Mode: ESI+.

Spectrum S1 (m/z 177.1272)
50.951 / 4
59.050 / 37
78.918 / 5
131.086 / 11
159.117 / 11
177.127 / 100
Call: Likely formula C12H16O ([M+H]+, ion C12H17O+). Estimated probability 0.90. Retention 821 s.
Fragment ions: 177.127: C12H17O+ precursor | 159.117: C12H15+ loss of H2O | 131.086: C10H11+ loss of C2H6O | 59.050: C3H7O+ loss of C9H10
Candidates for C12H16O [M+H]+, with the chance of each: 2,4-dimethyl-3,4,5,6-tetrahydronaphthalen-1-ol, CC1=C(O)C2=C(CCC=C2)C(C)C1 33% | 1-(2-methylphenyl)pent-1-en-3-ol, CCC(O)C=Cc1ccccc1C 10% | 1-tert-butyl-1,3-dihydro-2-benzofuran, CC(C)(C)C1OCc2ccccc21 7% | 2-(3-methylphenyl)pentan-3-one, CCC(=O)C(C)c1cccc(C)c1 6% | something else 44%

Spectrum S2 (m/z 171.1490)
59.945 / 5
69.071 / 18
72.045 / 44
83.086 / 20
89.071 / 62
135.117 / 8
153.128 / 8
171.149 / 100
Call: Tentatively 3-Cyclohexyl-1,1-dimethylurea, CN(C)C(=O)NC1CCCCC1 (C9H18N2O, [M+H]+). Estimated probability 0.61. Retention 827 s.
Fragment ions: 171.149: C9H19N2O+ precursor | 89.071: C3H9N2O+ loss of C6H10 | 83.086: C6H11+ loss of C3H8N2O | 72.045: C3H6NO+ loss of C6H13N | 69.071: C5H9+ loss of C4H10N2O
Candidates for C9H18N2O [M+H]+, with the chance of each: 3-Cyclohexyl-1,1-dimethylurea, CN(C)C(=O)NC1CCCCC1 61% | something else 39%

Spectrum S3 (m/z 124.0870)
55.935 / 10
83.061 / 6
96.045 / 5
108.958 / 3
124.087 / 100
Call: Ion formula probably C6H10N3+. This scan alone may not settle the call. Retention 828 s.

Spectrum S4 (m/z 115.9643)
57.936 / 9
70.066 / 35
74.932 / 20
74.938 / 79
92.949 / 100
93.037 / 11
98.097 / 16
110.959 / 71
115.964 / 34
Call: Reads as inorganic or metal-containing ion. Estimated probability 0.80. Retention 829 s.

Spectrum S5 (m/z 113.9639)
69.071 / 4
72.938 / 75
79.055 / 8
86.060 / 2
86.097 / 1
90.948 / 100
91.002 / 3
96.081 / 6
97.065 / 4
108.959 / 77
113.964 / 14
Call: Reads as iron adduct ion (FeC2H4NO+). Estimated probability 0.97. Retention 830 s.

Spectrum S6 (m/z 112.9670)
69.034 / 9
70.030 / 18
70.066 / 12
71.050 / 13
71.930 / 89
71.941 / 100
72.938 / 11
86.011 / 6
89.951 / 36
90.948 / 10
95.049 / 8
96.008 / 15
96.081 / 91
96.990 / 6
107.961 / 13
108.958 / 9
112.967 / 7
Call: Reads as inorganic or metal-containing ion. This scan alone may not settle the call. Estimated probability 0.78. Retention 830 s.

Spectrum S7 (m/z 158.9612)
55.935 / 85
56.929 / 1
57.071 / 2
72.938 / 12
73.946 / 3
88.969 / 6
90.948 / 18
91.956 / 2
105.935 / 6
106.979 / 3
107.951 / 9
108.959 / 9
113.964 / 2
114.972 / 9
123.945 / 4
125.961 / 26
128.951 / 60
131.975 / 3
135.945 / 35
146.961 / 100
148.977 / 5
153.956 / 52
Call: Reads as inorganic or metal-containing ion. Estimated probability 0.80. Retention 831 s.

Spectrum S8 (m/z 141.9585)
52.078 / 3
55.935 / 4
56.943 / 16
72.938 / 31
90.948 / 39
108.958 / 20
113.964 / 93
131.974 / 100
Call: Reads as inorganic or metal-containing ion. Estimated probability 0.80. Retention 831 s.

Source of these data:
MS platform: Q Exactive
Material: sewage sludge
Method: iterative inclusion list acquisition
Title: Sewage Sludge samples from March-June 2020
